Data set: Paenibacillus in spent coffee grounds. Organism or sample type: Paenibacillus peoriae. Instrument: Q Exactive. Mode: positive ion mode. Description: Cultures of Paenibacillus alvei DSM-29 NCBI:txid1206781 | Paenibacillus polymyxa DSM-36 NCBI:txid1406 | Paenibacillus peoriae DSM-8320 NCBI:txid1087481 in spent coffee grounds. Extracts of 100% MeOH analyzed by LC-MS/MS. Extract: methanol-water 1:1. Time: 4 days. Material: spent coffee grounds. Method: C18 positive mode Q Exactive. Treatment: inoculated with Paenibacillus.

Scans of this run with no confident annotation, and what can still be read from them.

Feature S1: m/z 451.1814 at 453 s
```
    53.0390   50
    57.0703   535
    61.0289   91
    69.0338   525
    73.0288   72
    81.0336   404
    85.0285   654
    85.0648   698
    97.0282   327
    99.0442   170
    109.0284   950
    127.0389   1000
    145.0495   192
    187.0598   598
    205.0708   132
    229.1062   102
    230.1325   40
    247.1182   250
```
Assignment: Formula candidates: C19H31O12+, score 0.84. Under C19H31O12+: main product ions: 247.1182 C11H19O6+, 229.1062 C11H17O5+, 205.0708 C8H13O6+, 187.0598 C8H11O5+, 145.0495 C6H9O4+, 127.0389 C6H7O3+, 109.0284 C6H5O2+, 99.0442 C5H7O2+, 97.0282 C5H5O2+, 85.0648 C5H9O+, 85.0285 C4H5O2+, 81.0336 C5H5O+, 73.0288 C3H5O2+, 69.0338 C4H5O+, 61.0289 C2H5O2+, 57.0703 C4H9+, 53.0390 C4H5+.

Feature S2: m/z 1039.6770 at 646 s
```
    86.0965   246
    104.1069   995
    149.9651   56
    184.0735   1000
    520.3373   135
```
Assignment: Tentative composition C52H101N2O14P2+. Class: Glycerophospholipids. Estimated probability 0.84.
Annotated peaks: 184.0735 C5H15NO4P+; 104.1069 C5H14NO+; 86.0965 C5H12N+

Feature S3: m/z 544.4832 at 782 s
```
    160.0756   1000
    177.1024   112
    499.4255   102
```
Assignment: [M+NH4]+ of C34H58N2O2; probably N-lignoceroyl-5-hydroxytryptamide, CCCCCCCCCCCCCCCCCCCCCCCC(=O)NCCc1c[nH]c2ccc(O)cc12 or a near isomer. Estimated probability 0.84.
Candidates for C34H58N2O2 [M+NH4]+, with the chance of each: N-lignoceroyl-5-hydroxytryptamide, CCCCCCCCCCCCCCCCCCCCCCCC(=O)NCCc1c[nH]c2ccc(O)cc12: 0.84; not listed: 0.16
Annotated peaks: 499.4255 C32H55N2O2+; 177.1024 C10H13N2O+; 160.0756 C10H10NO+
